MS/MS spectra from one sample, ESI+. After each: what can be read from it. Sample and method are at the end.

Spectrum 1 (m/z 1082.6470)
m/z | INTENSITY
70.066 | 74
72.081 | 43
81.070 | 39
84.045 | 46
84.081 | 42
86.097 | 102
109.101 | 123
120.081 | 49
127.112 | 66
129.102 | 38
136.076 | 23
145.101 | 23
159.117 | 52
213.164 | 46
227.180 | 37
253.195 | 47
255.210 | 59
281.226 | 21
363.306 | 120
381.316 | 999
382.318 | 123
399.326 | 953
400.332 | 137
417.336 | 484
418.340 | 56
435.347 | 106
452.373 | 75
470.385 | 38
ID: [2M+NH4]+ of C27H48O8S; a weak lead is 5b-Cyprinol sulfate, CC(CCCC(CO)COS(=O)(=O)O)C1CCC2C3C(O)CC4CC(O)CCC4(C)C3CC(O)C12C or something close to it. Another ion of the same compound would help confirm this. Elutes at 266 s.
Peaks:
70.066 = C4H8N+
72.081 = C4H10N+
84.045 = C4H6NO+
84.081 = C5H10N+
86.097 = C5H12N+
109.101 = C8H13+
120.081 = C8H10N+
127.112 = C8H15O+
159.117 = C12H15+
213.164 = C16H21+
253.195 = C19H25+
255.210 = C19H27+
363.306 = C27H39+
381.316 = C27H41O+
399.326 = C27H43O2+
417.336 = C27H45O3+
435.347 = C27H47O4+
452.373 = C27H50NO4+

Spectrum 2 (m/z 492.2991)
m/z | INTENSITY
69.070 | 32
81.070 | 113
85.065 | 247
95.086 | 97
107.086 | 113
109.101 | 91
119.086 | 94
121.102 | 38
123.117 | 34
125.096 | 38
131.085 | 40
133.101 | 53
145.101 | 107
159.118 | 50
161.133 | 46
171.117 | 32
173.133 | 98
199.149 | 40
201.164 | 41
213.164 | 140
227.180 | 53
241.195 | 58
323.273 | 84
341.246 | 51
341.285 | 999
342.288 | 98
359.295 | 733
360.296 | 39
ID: C24H46NO7S+; most likely C24H42O7S as [M+NH4]+. No structure assigned. Elutes at 264 s.

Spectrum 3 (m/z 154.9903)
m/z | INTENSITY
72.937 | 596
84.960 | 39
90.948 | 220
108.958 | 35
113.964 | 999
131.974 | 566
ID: Reads as inorganic or metal-containing ion. Elutes at 262 s.

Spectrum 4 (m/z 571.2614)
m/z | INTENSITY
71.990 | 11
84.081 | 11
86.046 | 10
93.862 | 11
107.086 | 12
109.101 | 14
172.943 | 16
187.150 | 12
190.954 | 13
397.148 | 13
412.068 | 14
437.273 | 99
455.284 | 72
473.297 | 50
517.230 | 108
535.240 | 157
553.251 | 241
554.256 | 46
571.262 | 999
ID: Mass differences fit H2O to 553.251, 2 H2O to 535.240, 3 H2O to 517.230. Small ions: 109.101 C8H13+. Elutes at 266 s.

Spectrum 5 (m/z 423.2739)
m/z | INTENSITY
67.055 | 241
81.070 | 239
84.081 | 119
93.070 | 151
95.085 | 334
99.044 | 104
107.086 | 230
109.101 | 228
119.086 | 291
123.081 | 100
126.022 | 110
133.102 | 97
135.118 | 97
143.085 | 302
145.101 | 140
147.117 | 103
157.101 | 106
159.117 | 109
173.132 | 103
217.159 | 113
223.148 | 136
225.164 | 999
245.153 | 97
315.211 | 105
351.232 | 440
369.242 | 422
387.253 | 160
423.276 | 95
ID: Mass differences fit 2 H2O to 387.253, 3 H2O to 369.242. Small ions: 159.117 C12H15+, 157.101 C12H13+, 147.117 C11H15+, 145.101 C11H13+, 143.085 C11H11+, 135.118 C10H15+, 133.102 C10H13+, 123.081 C8H11O+, 119.086 C9H11+, 109.101 C8H13+, 107.086 C8H11+, 95.085 C7H11+, 93.070 C7H9+, 84.081 C5H10N+, 81.070 C6H9+, 67.055 C5H7+. Elutes at 259 s.

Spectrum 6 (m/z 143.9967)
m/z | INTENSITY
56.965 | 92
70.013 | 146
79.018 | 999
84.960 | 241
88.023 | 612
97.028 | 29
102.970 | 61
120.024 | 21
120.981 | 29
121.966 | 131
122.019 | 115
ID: Reads as inorganic or metal-containing ion. This scan alone may not settle the call. Elutes at 261 s.

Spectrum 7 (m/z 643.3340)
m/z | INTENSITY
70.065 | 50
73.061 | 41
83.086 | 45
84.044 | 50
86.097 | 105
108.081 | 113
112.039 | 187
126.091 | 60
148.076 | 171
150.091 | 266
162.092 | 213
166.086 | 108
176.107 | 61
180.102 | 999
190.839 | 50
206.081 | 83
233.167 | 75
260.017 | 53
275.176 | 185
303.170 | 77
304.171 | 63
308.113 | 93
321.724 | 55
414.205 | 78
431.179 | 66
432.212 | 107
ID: Ion formula probably C33H47N4O9+. Another ion of the same compound would help confirm this. Elutes at 261 s.
Peaks:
70.065 = C4H8N+
83.086 = C6H11+
84.044 = C4H6NO+
86.097 = C5H12N+
108.081 = C7H10N+
112.039 = C5H6NO2+
126.091 = C7H12NO+
148.076 = C9H10NO+
150.091 = C9H12NO+
162.092 = C10H12NO+
166.086 = C9H12NO2+
176.107 = C11H14NO+
180.102 = C10H14NO2+
206.081 = C11H12NO3+
275.176 = C16H23N2O2+
303.170 = C17H23N2O3+
304.171 = C21H22NO+
308.113 = C15H18NO6+
431.179 = C17H27N4O9+
432.212 = C22H30N3O6+

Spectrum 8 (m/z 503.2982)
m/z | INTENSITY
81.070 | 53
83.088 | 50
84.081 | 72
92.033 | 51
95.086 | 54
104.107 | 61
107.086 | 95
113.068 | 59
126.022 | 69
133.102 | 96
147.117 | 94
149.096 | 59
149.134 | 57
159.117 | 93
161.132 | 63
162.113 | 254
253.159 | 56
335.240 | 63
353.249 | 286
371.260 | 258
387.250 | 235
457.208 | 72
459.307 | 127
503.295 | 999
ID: Mass differences fit CO2 to 459.307. Small ions: 161.132 C12H17+, 159.117 C12H15+, 147.117 C11H15+, 133.102 C10H13+, 107.086 C8H11+, 104.107 C5H14NO+, 95.086 C7H11+, 84.081 C5H10N+, 81.070 C6H9+. Commonly read as 104.107 (choline), 84.081 (lysine or pipecolate immonium), though other structures fit. Elutes at 261 s.

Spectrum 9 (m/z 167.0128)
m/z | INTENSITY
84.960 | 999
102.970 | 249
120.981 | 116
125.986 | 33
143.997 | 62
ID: Reads as calcium adduct ion (CaC5H7N2O2+). Elutes at 260 s.

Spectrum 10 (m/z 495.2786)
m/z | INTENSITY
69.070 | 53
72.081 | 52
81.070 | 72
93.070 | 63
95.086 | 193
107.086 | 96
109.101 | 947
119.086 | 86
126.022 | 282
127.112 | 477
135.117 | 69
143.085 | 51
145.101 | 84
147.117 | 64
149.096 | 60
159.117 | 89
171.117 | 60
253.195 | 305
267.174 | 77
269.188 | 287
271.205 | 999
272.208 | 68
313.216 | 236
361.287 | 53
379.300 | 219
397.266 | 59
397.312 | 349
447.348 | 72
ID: Small ions: 171.117 C13H15+, 159.117 C12H15+, 147.117 C11H15+, 145.101 C11H13+, 143.085 C11H11+, 135.117 C10H15+, 127.112 C8H15O+, 119.086 C9H11+, 109.101 C8H13+, 107.086 C8H11+, 95.086 C7H11+, 93.070 C7H9+, 81.070 C6H9+, 72.081 C4H10N+, 69.070 C5H9+. Elutes at 260 s.

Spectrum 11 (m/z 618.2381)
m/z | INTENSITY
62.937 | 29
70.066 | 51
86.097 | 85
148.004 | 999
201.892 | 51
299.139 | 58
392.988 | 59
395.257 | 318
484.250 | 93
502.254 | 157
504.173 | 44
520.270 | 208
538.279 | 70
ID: [M+Na]+ of C26H45NO10S2; a weak lead is 3-Sulfocholyltaurine, CC(CCC(=O)NCCS(=O)(=O)O)C1CCC2C3C(O)CC4CC(OS(=O)(=O)O)CCC4(C)C3CC(O)C12C or something close to it. Likely class: Steroids and steroid derivatives. Elutes at 261 s.
Peaks:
70.066 = C4H8N+
86.097 = C5H12N+
520.270 = C26H43NNaO6S+ (H2O4S lost)
538.279 = C26H45NNaO7S+ (SO3 lost)
Possible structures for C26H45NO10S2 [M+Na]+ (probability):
3-Sulfocholyltaurine, CC(CCC(=O)NCCS(=O)(=O)O)C1CCC2C3C(O)CC4CC(OS(=O)(=O)O)CCC4(C)C3CC(O)C12C 0.14
CC(CCC(=O)NCCS(=O)(=O)O)C1CCC2C3C(OS(=O)(=O)O)CC4CC(O)CCC4(C)C3CC(O)C12C 0.09
CC(CCC(=O)NCCS(=O)(=O)O)C1CCC2C3C(OS(=O)(=O)O)C(O)C4CC(O)CCC4(C)C3CCC12C 0.07
none of these 0.70

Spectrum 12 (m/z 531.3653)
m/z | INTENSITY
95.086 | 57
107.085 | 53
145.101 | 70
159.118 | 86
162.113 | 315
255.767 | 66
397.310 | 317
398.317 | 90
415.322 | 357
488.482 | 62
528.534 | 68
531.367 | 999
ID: Ion formula probably C30H52NaO6+. Elutes at 262 s.
Peaks:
95.086 = C7H11+
107.085 = C8H11+
145.101 = C11H13+
159.118 = C12H15+
415.322 = C27H43O3+
531.367 = precursor

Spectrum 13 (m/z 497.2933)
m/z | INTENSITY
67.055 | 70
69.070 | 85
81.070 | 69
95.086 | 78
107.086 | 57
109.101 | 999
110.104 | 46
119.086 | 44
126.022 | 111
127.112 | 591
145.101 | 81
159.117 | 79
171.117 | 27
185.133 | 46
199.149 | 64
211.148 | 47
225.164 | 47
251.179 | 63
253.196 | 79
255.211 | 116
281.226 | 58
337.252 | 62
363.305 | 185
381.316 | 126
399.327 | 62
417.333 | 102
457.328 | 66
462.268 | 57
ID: Ion formula probably C27H45O6S+. Likely class: Steroids and steroid derivatives. Elutes at 265 s.
Peaks:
67.055 = C5H7+
69.070 = C5H9+
81.070 = C6H9+
95.086 = C7H11+
107.086 = C8H11+
109.101 = C8H13+
119.086 = C9H11+
127.112 = C8H15O+
145.101 = C11H13+
159.117 = C12H15+
185.133 = C14H17+
199.149 = C15H19+
211.148 = C16H19+
225.164 = C17H21+
251.179 = C19H23+
253.196 = C19H25+
255.211 = C19H27+
281.226 = C21H29+
337.252 = C24H33O+
399.327 = C27H43O2+ (H2O4S lost)

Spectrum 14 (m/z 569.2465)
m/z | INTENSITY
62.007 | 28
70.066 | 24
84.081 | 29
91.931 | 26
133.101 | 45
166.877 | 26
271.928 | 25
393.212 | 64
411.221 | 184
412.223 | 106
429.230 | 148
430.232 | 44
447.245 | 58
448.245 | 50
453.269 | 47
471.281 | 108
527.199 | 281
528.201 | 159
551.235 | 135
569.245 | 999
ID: Mass differences fit H2O to 551.235, C3H6 to 527.199. Small ions: 133.101 C10H13+, 84.081 C5H10N+, 70.066 C4H8N+. Elutes at 260 s.

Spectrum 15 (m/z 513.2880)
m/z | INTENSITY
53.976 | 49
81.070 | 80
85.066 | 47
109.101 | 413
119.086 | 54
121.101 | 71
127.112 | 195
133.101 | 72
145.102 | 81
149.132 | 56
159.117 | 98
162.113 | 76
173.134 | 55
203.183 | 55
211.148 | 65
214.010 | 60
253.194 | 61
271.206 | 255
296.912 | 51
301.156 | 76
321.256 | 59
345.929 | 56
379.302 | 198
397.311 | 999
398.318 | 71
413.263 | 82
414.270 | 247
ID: Ion formula probably C27H45O7S+. Elutes at 261 s.
